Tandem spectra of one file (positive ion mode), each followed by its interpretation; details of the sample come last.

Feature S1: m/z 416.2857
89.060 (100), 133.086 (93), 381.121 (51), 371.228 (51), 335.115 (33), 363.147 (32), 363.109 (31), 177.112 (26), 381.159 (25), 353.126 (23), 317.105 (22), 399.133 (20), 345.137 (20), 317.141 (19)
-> The ion is C18H42NO9+. A better scan would help confirm this. Some main peaks are unassigned, so the spectrum may be mixed. RT 220 s.

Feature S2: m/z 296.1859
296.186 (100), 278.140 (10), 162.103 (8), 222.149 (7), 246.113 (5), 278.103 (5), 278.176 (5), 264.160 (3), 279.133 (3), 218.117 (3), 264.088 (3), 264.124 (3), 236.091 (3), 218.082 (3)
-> Best ion formula, uncertain: C16H26NO4+. RT 217 s.

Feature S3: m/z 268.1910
268.191 (100, precursor), 250.181 (25, C15H24NO2+), 250.217 (7), 123.104 (6), 236.091 (3), 250.107 (3), 101.060 (2, C5H9O2+), 208.097 (2), 122.096 (2, C8H12N+), 222.160 (2), 154.123 (2, C9H16NO+), 208.133 (2, C12H18NO2+), 250.154 (1), 180.138 (1, C11H18NO+)
-> C15H26NO3+; most likely C15H25NO3 as [M+H]+. No structure assigned. (p = 0.85). RT 201 s.

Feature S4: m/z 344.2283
89.060 (100, C4H9O2+), 133.086 (73, C6H13O3+), 327.203 (32), 309.098 (24), 309.135 (17), 327.109 (16), 177.113 (15, C8H17O4+), 291.124 (15), 263.093 (13), 327.145 (12), 281.104 (12), 291.088 (10), 100.076 (10), 263.129 (10)
-> [M+NH4]+ of C14H30O8; probably heptaethylene glycol, OCCOCCOCCOCCOCCOCCOCCO or a near isomer. (p = 0.89). RT 207 s.
Structure candidates for C14H30O8 [M+NH4]+, most likely first: 14% heptaethylene glycol, OCCOCCOCCOCCOCCOCCOCCO | 86% none of these

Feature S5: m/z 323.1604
323.162 (100, precursor), 305.151 (35, C16H21N2O4+), 273.124 (28, C15H17N2O3+), 291.135 (15), 305.114 (12), 237.124 (11, C12H17N2O3+), 205.098 (7), 287.139 (7, C16H19N2O3+), 291.099 (7), 245.131 (6), 306.136 (5), 238.132 (5, C12H18N2O3+•), 263.140 (4, C14H19N2O3+), 277.118 (4, C14H17N2O4+)
-> Best ion formula, uncertain: C16H23N2O5+. (p = 0.81). RT 214 s.

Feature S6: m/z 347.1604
315.134 (100, C17H19N2O4+), 347.161 (57, precursor), 241.098 (18, C14H13N2O2+), 242.105 (5), 283.107 (5), 329.149 (4, C18H21N2O4+), 287.139 (4, C16H19N2O3+), 255.115 (4), 111.044 (3), 329.112 (2), 273.123 (2), 312.115 (2), 95.049 (2), 101.060 (2)
-> Tentatively COc1cc(-c2nc3c(n2O)C(=O)CC(C)(C)C3)cc(OC)c1OC or a related isomer (C18H22N2O5, [M+H]+). (p = 0.51). RT 228 s.

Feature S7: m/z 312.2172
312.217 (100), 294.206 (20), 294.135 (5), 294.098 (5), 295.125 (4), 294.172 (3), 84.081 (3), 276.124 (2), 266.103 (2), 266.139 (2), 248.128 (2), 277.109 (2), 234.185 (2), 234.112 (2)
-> Best ion formula, uncertain: C17H30NO4+. RT 200 s.

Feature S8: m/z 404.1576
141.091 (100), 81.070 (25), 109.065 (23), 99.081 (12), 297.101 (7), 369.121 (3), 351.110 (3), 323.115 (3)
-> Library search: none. No formula scored well. Small ions: 141.091 C8H13O2+, 109.065 C7H9O+, 99.081 C6H11O+, 81.070 C6H9+. RT 215 s.

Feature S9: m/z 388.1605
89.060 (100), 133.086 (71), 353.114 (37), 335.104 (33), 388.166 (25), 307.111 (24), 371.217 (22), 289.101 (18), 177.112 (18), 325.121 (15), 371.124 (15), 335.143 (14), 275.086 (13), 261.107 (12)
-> Best ion formula, uncertain: C17H26NO9+. RT 225 s.

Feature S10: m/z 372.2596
89.060 (100, C4H9O2+), 133.086 (94, C6H13O3+), 327.202 (71, C14H31O8+), 337.129 (23), 177.113 (22, C8H17O4+), 319.118 (18), 337.093 (14), 355.140 (13), 291.123 (13), 273.113 (12), 309.097 (9), 291.087 (8), 355.103 (8), 319.081 (8)
-> C16H38NO8+; most likely C16H34O8 as [M+NH4]+. No structure assigned. Class: Organooxygen compounds. A better scan would help confirm this. (p = 0.88). RT 201 s.

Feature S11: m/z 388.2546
89.060 (100, C4H9O2+ from *CCOCCO), 133.086 (69, C6H13O3+ from *CCOCCOCCO), 353.128 (35), 335.117 (26), 371.227 (24, C16H35O9+), 307.121 (22), 177.113 (19, C8H17O4+ from *CCOCCOCCOCCO), 289.111 (17), 371.133 (14), 325.133 (13), 335.152 (12), 261.115 (12), 293.106 (12), 247.096 (11)
-> Likely Octaethylene glycol, OCCOCCOCCOCCOCCOCCOCCOCCO (C16H34O9, [M+NH4]+). A better scan would help confirm this. (p = 0.79). RT 225 s.
Structure candidates for C16H34O9 [M+NH4]+, most likely first: 79% Octaethylene glycol, OCCOCCOCCOCCOCCOCCOCCOCCO | 21% none of these

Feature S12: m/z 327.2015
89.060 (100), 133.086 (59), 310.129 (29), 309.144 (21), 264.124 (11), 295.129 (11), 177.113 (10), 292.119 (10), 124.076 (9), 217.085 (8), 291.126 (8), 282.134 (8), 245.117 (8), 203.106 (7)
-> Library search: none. Ranked ion formulas (unconfirmed): C14H31O8+ (36% of fragment height). Small ions: 133.086 C6H13O3+, 124.076 C7H10NO+, 89.060 C4H9O2+. Commonly read as 133.086 (polyethylene glycol unit), 89.060 (polyethylene glycol unit), though other structures fit. RT 204 s.

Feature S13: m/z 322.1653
322.165 (100, precursor), 278.212 (9), 304.155 (4, C17H22NO4+), 272.111 (4), 230.154 (4, C15H20NO+), 276.124 (3), 276.160 (3, C16H22NO3+), 304.122 (3), 304.192 (2), 305.114 (2), 138.128 (2, C9H16N+), 124.076 (2, C7H10NO+), 305.150 (2), 111.044 (2, C6H7O2+)
-> The ion is C17H24NO5+. A better scan would help confirm this. (p = 0.93). RT 200 s.

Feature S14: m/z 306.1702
306.170 (100, precursor), 262.217 (22), 274.144 (20, C16H20NO3+), 288.160 (14, C17H22NO3+), 96.081 (12, C6H10N+), 256.133 (10, C16H18NO2+), 228.138 (8, C15H18NO+), 260.165 (4, C16H22NO2+), 95.049 (3, C6H7O+), 205.086 (3, C12H13O3+), 271.118 (3), 274.109 (2), 127.075 (2, C7H11O2+), 214.086 (2)
-> C17H24NO4+; most likely C17H23NO4 as [M+H]+. No structure assigned. (p = 0.79). RT 220 s.
Structure candidates for C17H23NO4 [M+H]+, most likely first: 24% COC1CC=C2CCN3CCCC4(O)COC(=O)C=C4C23C1 | 5% COC1CC=C2CCN3CCCC4(CO)OC(=O)C=C4C23C1 | 71% none of these

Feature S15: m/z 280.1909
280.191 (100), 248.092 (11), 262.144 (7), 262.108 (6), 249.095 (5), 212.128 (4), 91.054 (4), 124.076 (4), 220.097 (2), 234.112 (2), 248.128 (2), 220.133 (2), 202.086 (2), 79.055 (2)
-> Best ion formula, uncertain: C16H26NO3+. A better scan would help confirm this. RT 208 s.

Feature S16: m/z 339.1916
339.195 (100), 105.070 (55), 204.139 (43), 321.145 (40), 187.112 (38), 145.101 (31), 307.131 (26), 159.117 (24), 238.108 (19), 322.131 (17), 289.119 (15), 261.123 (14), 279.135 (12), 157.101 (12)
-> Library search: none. No formula scored well. Small ions: 159.117 C12H15+, 157.101 C12H13+, 145.101 C11H13+, 105.070 C8H9+. RT 225 s.

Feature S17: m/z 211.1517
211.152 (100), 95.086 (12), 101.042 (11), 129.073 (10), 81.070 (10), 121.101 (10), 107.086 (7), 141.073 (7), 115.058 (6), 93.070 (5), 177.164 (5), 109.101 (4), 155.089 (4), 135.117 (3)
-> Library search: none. Ranked ion formulas (unconfirmed): C13H23S+ (94% of fragment height). Under C13H23S+: assigned ions: 177.164 C13H21+, 155.089 C9H15S+, 141.073 C8H13S+, 135.117 C10H15+, 129.073 C7H13S+, 121.101 C9H13+, 115.058 C6H11S+, 109.101 C8H13+, 107.086 C8H11+, 101.042 C5H9S+, 95.086 C7H11+, 93.070 C7H9+, 81.070 C6H9+. Losses from the precursor: H2S to 177.164, C4H8 to 155.089. RT 202 s.

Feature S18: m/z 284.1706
117.055 (100, C5H9O3+), 267.144 (18, C11H23O7+), 89.060 (17, C4H9O2+), 133.086 (16, C6H13O3+), 161.081 (5), 207.123 (2), 87.044 (2), 103.039 (2)
-> [M+NH4]+ of C11H22O7; best candidate, uncertain: COC(=O)COCCOCCOCCOCCO. Class: Carboxylic acids and derivatives. (p = 0.69). RT 207 s.
Structure candidates for C11H22O7 [M+NH4]+, most likely first: 69% COC(=O)COCCOCCOCCOCCO | 31% none of these

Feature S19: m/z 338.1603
338.161 (100, precursor), 164.071 (14, C9H10NO2+), 111.044 (10, C6H7O2+), 292.155 (6, C16H22NO4+), 320.115 (6), 320.152 (5), 321.144 (5), 320.186 (3), 83.049 (3, C5H7O+), 85.029 (3, C4H5O2+), 196.097 (3, C10H14NO3+), 306.137 (2), 292.120 (2), 306.094 (2)
-> Best ion formula, uncertain: C17H24NO6+. Another ion of the same compound would help confirm this. (p = 0.52). RT 205 s.

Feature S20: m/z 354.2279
354.229 (100, precursor), 336.217 (16, C19H30NO4+), 123.104 (7), 140.107 (7, C8H14NO+), 337.136 (6), 192.175 (5, C13H22N+), 336.148 (5), 210.186 (4, C13H24NO+), 318.136 (4), 319.121 (4), 336.109 (3), 290.140 (3), 122.096 (2, C8H12N+), 273.113 (2)
-> Best ion formula, uncertain: C19H32NO5+. (p = 0.75). RT 214 s.

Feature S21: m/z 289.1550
257.129 (100, C15H17N2O2+), 289.155 (39, precursor), 271.108 (25), 229.134 (11, C14H17N2O+), 150.092 (4, C9H12NO+), 176.092 (4), 214.110 (3), 242.105 (3), 86.097 (2)
-> [M+H]+ of C16H20N2O3; best candidate, uncertain: COC(=O)c1ccc(C)cc1C1=NC(C)(C(C)C)C(=O)N1. (p = 0.61). RT 218 s.
Structure candidates for C16H20N2O3 [M+H]+, most likely first: 61% COC(=O)c1ccc(C)cc1C1=NC(C)(C(C)C)C(=O)N1 | 16% Imazamethabenz methyl (meta), COC(=O)c1cc(C)ccc1C1=NC(C)(C(C)C)C(=O)N1 | 6% Rollipyrrole, C=CC1=C(C)C(=O)NC1(C=C1NC(=O)C(CC)=C1C)OC | 4% CCC1=C(C)C(=O)NC1=Cc1[nH]c(C)c(C(=O)OC)c1C | 13% none of these

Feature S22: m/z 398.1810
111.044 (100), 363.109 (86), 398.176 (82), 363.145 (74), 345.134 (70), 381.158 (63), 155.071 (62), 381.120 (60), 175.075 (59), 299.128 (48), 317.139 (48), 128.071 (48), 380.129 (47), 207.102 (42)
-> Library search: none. No formula scored well. Losses from the precursor: H2O + NH3 to 363.145. Small ions: 155.071 C8H11O3+, 128.071 C6H10NO2+, 111.044 C6H7O2+. RT 228 s.

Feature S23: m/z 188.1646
188.164 (100, precursor), 142.123 (74, C8H16NO+), 88.076 (50, C4H10NO+), 101.060 (31, C5H9O2+), 128.071 (21), 146.081 (16), 114.055 (9), 156.065 (9), 123.117 (7, C9H15+), 86.060 (6, C4H8NO+), 84.045 (5, C4H6NO+), 132.102 (5, C6H14NO2+), 142.086 (4), 96.045 (4)
-> C10H22NO2+; most likely C10H21NO2 as [M+H]+. No structure assigned. A better scan would help confirm this. (p = 0.77). RT 207 s.

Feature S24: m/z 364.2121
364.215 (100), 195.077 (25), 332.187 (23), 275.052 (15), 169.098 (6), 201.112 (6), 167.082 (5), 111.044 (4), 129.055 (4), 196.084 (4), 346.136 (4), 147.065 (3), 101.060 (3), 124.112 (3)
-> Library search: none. No formula scored well. Losses from the precursor: CH4O to 332.187. Small ions: 169.098 C8H13N2O2+, 147.065 C6H11O4+, 129.055 C6H9O3+, 124.112 C8H14N+, 111.044 C6H7O2+, 101.060 C5H9O2+. RT 212 s.

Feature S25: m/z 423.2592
85.065 (100, C5H9O+), 131.086 (93, C10H11+), 107.086 (84, C8H11+), 191.107 (83, C12H15O2+), 95.086 (77, C7H11+), 81.070 (65, C6H9+), 143.107 (60, C8H15O2+), 125.096 (57, C8H13O+), 226.108 (46), 159.081 (44, C11H11O+), 405.169 (42), 351.216 (39, C20H31O5+), 93.070 (39, C7H9+), 79.054 (37, C6H7+)
-> Best ion formula, uncertain: C20H39O9+. (p = 0.75). RT 224 s.

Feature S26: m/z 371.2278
89.060 (100, C4H9O2+), 133.086 (56, C6H13O3+), 177.112 (11, C8H17O4+), 371.225 (7, precursor), 354.121 (7), 87.044 (5, C4H7O2+), 336.111 (5), 353.129 (3), 289.108 (3), 308.116 (3), 307.120 (3), 95.049 (2), 201.091 (2), 247.096 (2)
-> [M+H]+ of C16H34O9; best candidate, uncertain: Octaethylene glycol, OCCOCCOCCOCCOCCOCCOCCOCCO. (p = 0.65). RT 220 s.
Structure candidates for C16H34O9 [M+H]+, most likely first: 65% Octaethylene glycol, OCCOCCOCCOCCOCCOCCOCCOCCO | 35% none of these

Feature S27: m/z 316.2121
102.091 (100, C5H12NO+), 316.215 (30, precursor), 123.117 (22, C9H15+), 281.103 (16), 299.113 (10), 235.097 (9), 263.092 (9), 81.070 (8, C6H9+), 84.081 (7, C5H10N+), 253.108 (6), 281.138 (6), 115.039 (5, C5H7O3+), 263.128 (5), 221.081 (5)
-> C16H30NO5+; most likely C16H29NO5 as [M+H]+. No structure assigned. (p = 0.85). RT 205 s.

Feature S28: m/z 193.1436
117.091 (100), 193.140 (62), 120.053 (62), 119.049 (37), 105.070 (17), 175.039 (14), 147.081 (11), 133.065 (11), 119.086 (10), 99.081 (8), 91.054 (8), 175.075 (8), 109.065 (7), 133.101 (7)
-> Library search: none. No formula scored well. Small ions: 117.091 C6H13O2+. RT 203 s.

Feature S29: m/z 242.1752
242.175 (100, precursor), 156.102 (15, C8H14NO2+), 100.076 (14, C5H10NO+), 124.076 (6, C7H10NO+), 138.128 (6, C9H16N+), 224.164 (6, C13H22NO2+), 182.081 (5), 224.092 (4), 210.076 (4), 141.091 (3, C8H13O2+), 196.097 (3), 123.080 (3, C8H11O+), 182.116 (3), 95.086 (3, C7H11+)
-> Best ion formula, uncertain: C13H24NO3+. (p = 0.83). RT 211 s.

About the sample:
Instrument: Q Exactive
Study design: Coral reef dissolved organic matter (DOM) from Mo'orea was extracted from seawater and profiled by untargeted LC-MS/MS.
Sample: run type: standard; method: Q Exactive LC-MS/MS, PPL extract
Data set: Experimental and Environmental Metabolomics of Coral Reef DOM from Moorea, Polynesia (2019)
